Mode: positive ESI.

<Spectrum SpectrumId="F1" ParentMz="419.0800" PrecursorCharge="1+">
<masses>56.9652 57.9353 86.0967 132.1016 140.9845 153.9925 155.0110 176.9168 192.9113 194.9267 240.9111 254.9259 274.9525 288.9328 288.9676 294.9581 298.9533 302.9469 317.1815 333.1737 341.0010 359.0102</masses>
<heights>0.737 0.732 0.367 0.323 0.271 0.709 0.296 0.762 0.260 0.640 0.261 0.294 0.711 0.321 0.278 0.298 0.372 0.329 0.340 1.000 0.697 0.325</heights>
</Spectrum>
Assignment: Likely inorganic or metal-containing ion. RT = 7.9 min

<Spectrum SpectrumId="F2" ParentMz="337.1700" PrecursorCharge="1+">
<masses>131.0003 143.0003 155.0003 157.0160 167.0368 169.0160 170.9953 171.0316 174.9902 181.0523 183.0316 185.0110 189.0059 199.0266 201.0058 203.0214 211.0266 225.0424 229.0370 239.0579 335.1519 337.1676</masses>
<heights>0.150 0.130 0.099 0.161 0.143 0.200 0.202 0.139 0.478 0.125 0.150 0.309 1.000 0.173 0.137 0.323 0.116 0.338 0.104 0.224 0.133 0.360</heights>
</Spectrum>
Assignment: Reads as nickel adduct ion (NiC15H35O2S+). RT = 7.9 min

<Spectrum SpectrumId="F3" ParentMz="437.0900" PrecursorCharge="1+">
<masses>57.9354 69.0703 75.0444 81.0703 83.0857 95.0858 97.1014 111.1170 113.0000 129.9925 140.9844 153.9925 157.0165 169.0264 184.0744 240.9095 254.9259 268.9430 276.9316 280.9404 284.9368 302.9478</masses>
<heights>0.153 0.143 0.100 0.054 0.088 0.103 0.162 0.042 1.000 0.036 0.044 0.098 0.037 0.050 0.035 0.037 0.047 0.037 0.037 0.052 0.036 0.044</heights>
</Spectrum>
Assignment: Low-mass fragments fit 97.1014 C7H13+, 95.0858 C7H11+, 83.0857 C6H11+, 81.0703 C6H9+, 75.0444 C3H7O2+, 69.0703 C5H9+. Formula: undetermined. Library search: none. RT = 7.9 min

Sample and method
Source: Mus musculus
Mass spectrometer: Q Exactive
Preparation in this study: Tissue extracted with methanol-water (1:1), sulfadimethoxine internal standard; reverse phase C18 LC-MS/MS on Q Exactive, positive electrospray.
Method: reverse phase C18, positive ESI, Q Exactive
Extract: methanol-water (1:1)
Material: duodenum
Data set: ABX 3D Mouse Plates 1-16
